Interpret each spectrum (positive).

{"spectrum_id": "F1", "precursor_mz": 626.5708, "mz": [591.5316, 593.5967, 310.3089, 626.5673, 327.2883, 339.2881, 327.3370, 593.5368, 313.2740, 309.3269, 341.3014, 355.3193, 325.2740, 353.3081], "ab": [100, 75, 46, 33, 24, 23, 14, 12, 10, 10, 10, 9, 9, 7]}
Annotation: Composition C38H76NO5+; not identified further. Class: Glycerolipids. This scan alone may not settle the call. It comes off at 8.2 min.
Fragment ions: m/z 310.3089 C20H40NO+ | m/z 313.2740 C19H37O3+ | m/z 325.2740 C20H37O3+ | m/z 327.2883 C20H39O3+ | m/z 339.2881 C21H39O3+ | m/z 355.3193 C22H43O3+ | m/z 591.5316 C38H71O4+ loss of H2O + NH3 | m/z 626.5673 C38H76NO5+ precursor

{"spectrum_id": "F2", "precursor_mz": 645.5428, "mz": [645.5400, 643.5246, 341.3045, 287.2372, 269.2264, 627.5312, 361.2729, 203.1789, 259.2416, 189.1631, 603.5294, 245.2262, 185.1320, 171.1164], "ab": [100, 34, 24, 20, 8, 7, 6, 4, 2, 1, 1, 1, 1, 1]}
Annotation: Candidate ion formulas, none certain: C39H74NaO5+ (score 0.12, explains 100%). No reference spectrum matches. It comes off at 8.0 min.

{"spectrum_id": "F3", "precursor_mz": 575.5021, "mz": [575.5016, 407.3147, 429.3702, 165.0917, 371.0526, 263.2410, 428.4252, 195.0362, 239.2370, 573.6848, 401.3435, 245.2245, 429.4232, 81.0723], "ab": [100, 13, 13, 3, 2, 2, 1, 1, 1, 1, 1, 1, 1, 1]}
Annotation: Candidate ion formulas, none certain: C37H67O4+ (score 0.71, explains 51%). If right, neutral C37H66O4, [M+H]+. Assuming C37H67O4+: peaks explained: 429.3702 C29H49O2+, 407.3147 C25H43O4+, 239.2370 C16H31O+, 165.0917 C10H13O2+. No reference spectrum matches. It comes off at 8.5 min.

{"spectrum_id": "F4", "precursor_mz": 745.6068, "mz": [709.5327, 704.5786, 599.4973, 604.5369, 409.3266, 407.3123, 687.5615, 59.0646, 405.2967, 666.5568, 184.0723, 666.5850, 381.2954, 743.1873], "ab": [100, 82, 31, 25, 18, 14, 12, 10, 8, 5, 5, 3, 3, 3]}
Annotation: Composition C45H81N2O6+; not identified further. This ion alone may not settle the call. It comes off at 8.3 min.
Fragment ions: m/z 405.2967 C20H41N2O6+ | m/z 407.3123 C20H43N2O6+ | m/z 409.3266 C20H45N2O6+ | m/z 599.4973 C34H67N2O6+ loss of C11H14 | m/z 704.5786 C43H78NO6+ loss of C2H3N

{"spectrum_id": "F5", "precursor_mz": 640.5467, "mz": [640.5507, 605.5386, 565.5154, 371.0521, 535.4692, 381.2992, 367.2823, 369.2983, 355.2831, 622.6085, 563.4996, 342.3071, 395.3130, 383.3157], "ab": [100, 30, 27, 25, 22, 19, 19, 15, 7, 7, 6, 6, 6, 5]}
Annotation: Tentative composition C38H74NO6+. It comes off at 8.1 min.
Fragment ions: m/z 355.2831 C21H39O4+ | m/z 367.2823 C22H39O4+ | m/z 369.2983 C22H41O4+ | m/z 381.2992 C23H41O4+ | m/z 383.3157 C23H43O4+ | m/z 395.3130 C24H43O4+ | m/z 535.4692 C34H63O4+ loss of C4H11NO2 | m/z 563.4996 C36H67O4+ loss of C2H7NO2 | m/z 565.5154 C36H69O4+ loss of C2H5NO2 | m/z 605.5386 C38H71NO4+• | m/z 640.5507 C38H74NO6+ precursor

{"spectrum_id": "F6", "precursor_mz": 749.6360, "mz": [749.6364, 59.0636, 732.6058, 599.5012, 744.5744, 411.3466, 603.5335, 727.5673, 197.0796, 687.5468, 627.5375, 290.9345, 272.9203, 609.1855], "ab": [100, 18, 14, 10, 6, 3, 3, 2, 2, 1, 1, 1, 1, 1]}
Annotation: Tentative composition C45H85N2O6+. This ion alone may not settle the call. It comes off at 8.9 min.

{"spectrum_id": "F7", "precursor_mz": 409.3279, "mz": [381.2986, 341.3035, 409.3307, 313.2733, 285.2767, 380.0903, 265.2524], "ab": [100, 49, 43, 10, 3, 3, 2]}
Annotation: Losses from the precursor: C2H4 to 381.2986. Candidate ion formulas, none certain: C25H45O4+ (score 0.40, explains 72%); C23H46NaO4+ (score 0.09, explains 77%). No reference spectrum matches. It comes off at 8.4 min.

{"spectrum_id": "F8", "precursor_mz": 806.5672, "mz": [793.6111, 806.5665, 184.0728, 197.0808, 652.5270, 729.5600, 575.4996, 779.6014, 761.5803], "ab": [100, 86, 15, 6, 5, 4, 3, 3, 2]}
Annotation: Tentative composition C46H81NO8P+. It comes off at 8.5 min.

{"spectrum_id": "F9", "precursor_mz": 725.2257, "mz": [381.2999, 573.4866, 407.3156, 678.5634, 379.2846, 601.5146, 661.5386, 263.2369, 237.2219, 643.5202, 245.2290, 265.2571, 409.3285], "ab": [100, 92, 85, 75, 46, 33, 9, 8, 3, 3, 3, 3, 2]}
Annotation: Tentative composition C33H41O18+. Much of the strong signal is not assigned to this ion. It comes off at 8.1 min.

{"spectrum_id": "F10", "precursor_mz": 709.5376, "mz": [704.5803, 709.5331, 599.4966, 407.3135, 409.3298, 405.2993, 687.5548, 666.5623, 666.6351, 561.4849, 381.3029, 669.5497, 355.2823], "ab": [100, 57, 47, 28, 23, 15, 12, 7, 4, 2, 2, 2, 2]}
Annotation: Tentative composition C43H74NaO6+. This ion alone may not settle the call. It comes off at 8.3 min.

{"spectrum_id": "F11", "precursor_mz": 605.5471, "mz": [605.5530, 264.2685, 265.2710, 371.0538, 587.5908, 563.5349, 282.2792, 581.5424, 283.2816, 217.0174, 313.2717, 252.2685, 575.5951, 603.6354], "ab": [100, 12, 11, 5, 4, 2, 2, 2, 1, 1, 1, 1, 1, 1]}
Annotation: Tentative composition C39H73O4+. This ion alone may not settle the call. It comes off at 8.4 min.

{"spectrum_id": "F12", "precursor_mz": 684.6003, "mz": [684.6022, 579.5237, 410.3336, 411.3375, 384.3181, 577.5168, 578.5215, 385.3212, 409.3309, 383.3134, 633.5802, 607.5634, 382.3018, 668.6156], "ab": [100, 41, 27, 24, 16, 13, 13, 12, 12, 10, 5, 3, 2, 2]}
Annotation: Tentative composition C41H80NO6+. What was isolated is the M+2 isotope of that ion. It comes off at 8.9 min.

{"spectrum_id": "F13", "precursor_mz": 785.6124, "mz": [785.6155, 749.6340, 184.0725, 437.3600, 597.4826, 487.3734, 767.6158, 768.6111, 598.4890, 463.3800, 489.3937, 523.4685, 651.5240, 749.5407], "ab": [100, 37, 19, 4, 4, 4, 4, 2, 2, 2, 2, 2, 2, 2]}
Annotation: Tentative composition C44H86N2O7P+. It comes off at 8.9 min.

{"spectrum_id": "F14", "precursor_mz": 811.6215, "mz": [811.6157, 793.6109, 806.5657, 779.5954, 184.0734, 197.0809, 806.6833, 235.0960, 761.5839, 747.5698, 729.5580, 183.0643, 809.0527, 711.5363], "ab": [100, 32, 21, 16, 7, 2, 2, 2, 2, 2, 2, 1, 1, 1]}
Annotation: Losses from the precursor: H2O to 793.6109, CH4O to 779.5954. Formula: undetermined. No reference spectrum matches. It comes off at 8.5 min.

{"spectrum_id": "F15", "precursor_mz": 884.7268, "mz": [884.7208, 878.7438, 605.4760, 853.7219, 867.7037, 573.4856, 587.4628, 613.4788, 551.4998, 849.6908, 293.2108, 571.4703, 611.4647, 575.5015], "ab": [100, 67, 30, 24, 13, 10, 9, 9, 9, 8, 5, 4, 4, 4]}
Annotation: Losses from the precursor: NH3 to 867.7037, H2O + NH3 to 849.6908. Formula: undetermined. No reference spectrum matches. It comes off at 8.9 min.

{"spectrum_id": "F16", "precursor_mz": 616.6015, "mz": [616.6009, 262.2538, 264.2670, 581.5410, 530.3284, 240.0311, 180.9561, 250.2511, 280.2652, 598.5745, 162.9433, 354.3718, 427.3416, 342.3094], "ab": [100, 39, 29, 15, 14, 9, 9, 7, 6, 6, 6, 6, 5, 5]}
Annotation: Tentative composition C41H78NO2+. It comes off at 8.3 min.

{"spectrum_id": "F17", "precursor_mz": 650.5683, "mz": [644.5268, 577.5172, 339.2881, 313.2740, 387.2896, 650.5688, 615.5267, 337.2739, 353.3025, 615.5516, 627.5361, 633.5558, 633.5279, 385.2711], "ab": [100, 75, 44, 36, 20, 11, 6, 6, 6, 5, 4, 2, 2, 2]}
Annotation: Composition C40H76NO5+; not identified further. Class: Glycerolipids. This scan alone may not settle the call. It comes off at 7.9 min.
Fragment ions: m/z 313.2740 C19H37O3+ | m/z 337.2739 C21H37O3+ | m/z 339.2881 C21H39O3+ | m/z 577.5172 C37H69O4+ loss of C3H7NO | m/z 650.5688 C40H76NO5+ precursor

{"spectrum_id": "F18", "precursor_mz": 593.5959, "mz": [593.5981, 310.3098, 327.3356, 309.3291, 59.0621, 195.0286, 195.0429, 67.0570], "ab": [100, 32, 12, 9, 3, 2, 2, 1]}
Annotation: Likely CCCCCCCCCCCCCCCCCC(=O)NCCNC(=O)CCCCCCCCCCCCCCCCC or a close isomer (C38H76N2O2, [M+H]+). Class: Fatty Acyls. It comes off at 8.2 min.
Fragment ions: m/z 310.3098 C20H40NO+ | m/z 327.3356 C20H43N2O+ | m/z 593.5981 C38H77N2O2+ precursor
Possible structures for C38H76N2O2 [M+H]+ (probability): CCCCCCCCCCCCCCCCCC(=O)NCCNC(=O)CCCCCCCCCCCCCCCCC, p=0.74 | other, p=0.26

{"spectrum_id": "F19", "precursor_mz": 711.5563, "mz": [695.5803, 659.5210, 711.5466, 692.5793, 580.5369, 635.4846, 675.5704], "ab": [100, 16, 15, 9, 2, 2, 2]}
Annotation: Tentative composition C45H75O6+. This ion alone may not settle the call. Much of the strong signal is not assigned to this ion. It comes off at 8.4 min.

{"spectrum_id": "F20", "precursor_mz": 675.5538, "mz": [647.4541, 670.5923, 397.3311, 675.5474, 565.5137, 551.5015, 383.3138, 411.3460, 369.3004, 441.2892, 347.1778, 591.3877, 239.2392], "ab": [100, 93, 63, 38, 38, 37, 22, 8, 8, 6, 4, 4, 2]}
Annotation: Tentative composition C40H76NaO6+. This ion alone may not settle the call. It comes off at 9.0 min.

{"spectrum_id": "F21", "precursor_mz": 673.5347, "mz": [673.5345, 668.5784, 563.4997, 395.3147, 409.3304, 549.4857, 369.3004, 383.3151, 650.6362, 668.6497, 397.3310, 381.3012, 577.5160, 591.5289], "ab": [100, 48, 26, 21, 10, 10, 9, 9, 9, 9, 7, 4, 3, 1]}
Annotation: Composition C40H74NaO6+; not identified further. This ion alone may not settle the call. It comes off at 8.6 min.
Fragment ions: m/z 369.3004 C22H41O4+ | m/z 381.3012 C23H41O4+ | m/z 383.3151 C23H43O4+ | m/z 397.3310 C24H45O4+ | m/z 673.5345 C40H74NaO6+ precursor

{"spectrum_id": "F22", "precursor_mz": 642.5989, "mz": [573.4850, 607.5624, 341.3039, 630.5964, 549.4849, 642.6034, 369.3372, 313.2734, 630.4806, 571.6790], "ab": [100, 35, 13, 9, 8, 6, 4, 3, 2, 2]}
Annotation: Composition C39H80NO5+; not identified further. This scan alone may not settle the call. Much of the strong signal is not assigned to this ion. It comes off at 8.8 min.

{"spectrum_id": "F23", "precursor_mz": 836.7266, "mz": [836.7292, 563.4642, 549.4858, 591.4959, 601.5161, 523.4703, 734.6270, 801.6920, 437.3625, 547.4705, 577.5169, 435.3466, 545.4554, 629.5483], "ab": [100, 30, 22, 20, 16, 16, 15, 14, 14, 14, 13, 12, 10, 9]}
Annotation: Tentative composition C51H98NO7+. This scan alone may not settle the call. It comes off at 8.9 min.
Fragment ions: m/z 435.3466 C27H47O4+ | m/z 437.3625 C27H49O4+ | m/z 523.4703 C33H63O4+ | m/z 547.4705 C35H63O4+ | m/z 549.4858 C35H65O4+ | m/z 563.4642 C35H63O5+ | m/z 577.5169 C37H69O4+ | m/z 591.4959 C37H67O5+ | m/z 734.6270 C45H84NO6+ loss of C6H14O | m/z 801.6920 C51H93O6+ loss of H2O + NH3 | m/z 836.7292 C51H98NO7+ precursor

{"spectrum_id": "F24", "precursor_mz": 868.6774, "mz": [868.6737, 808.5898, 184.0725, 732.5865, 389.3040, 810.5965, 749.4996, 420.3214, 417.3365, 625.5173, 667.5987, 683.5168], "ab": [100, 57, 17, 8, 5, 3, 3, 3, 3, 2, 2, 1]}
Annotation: Tentative composition C50H95NO8P+. This scan alone may not settle the call. It comes off at 8.1 min.

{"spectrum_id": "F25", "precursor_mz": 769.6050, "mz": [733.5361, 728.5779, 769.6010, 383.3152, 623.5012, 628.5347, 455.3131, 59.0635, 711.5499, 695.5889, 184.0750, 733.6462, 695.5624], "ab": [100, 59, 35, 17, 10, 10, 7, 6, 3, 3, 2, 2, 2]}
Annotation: Composition C47H81N2O6+; not identified further. This ion alone may not settle the call. It comes off at 8.4 min.

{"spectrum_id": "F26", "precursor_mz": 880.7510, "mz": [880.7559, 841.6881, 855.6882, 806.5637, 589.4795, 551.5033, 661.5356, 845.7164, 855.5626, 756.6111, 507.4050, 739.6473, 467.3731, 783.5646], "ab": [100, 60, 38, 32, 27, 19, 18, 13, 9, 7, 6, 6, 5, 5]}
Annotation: Tentative composition C53H102NO8+. This scan alone may not settle the call. Much of the strong signal is not assigned to this ion. It comes off at 8.8 min.

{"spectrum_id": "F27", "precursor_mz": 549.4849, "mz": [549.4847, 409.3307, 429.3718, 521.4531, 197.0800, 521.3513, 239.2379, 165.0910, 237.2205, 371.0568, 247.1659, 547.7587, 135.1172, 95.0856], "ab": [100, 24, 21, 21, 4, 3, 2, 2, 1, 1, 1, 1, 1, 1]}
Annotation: Losses from the precursor: C2H4 to 521.4531. Candidate ion formulas, none certain: C35H65O4+ (score 0.75, explains 55%). Assuming C35H65O4+: main product ions: 521.4531 C33H61O4+, 409.3307 C25H45O4+, 239.2379 C16H31O+, 237.2205 C16H29O+, 197.0800 C10H13O4+, 165.0910 C10H13O2+, 135.1172 C10H15+. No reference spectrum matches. It comes off at 8.8 min.

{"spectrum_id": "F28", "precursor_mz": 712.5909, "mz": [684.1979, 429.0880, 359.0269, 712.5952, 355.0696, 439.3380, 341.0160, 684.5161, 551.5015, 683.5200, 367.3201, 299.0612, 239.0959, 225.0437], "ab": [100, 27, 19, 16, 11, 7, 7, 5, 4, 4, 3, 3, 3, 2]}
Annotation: Reads as siloxane background ion. It comes off at 8.0 min.

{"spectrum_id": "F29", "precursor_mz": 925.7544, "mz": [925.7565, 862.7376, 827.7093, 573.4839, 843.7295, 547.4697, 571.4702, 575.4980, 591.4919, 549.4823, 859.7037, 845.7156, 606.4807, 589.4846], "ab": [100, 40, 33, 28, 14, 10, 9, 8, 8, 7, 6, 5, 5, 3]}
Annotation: Tentative composition C57H101N2O7+. This ion alone may not settle the call. It comes off at 8.9 min.
Fragment ions: m/z 549.4823 C30H65N2O6+ | m/z 575.4980 C32H67N2O6+ | m/z 591.4919 C32H67N2O7+ | m/z 827.7093 C53H95O6+ loss of C4H6N2O | m/z 845.7156 C55H93N2O4+ loss of C2H8O3 | m/z 859.7037 C56H93NO5+• | m/z 925.7565 C57H101N2O7+ precursor

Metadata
Organism or sample type: Rattus norvegicus
Preparation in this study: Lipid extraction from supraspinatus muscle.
Time: 60 days after surgery
Health: rotator cuff tear
Material: supraspinatus muscle
Setting: right shoulder
Dataset: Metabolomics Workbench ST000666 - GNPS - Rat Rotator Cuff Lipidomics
